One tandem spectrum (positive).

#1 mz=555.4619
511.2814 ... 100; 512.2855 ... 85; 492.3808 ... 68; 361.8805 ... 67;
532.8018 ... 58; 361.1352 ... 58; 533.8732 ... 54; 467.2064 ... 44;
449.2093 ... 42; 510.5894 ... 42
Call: Tentative composition C33H63O6+. Much of the strong signal is not assigned to this ion. Retention 18.6 min.

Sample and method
Organism: Fungi
Instrument: amaZon X
Preparation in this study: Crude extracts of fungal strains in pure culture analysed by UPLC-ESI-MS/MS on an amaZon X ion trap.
Method: UPLC-ESI-MS/MS, amaZon X
Setting: root endosphere isolate
Material: crude extract of pure fungal culture
Study: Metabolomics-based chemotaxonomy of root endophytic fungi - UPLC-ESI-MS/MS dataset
Keywords: Endophytes, Fungi
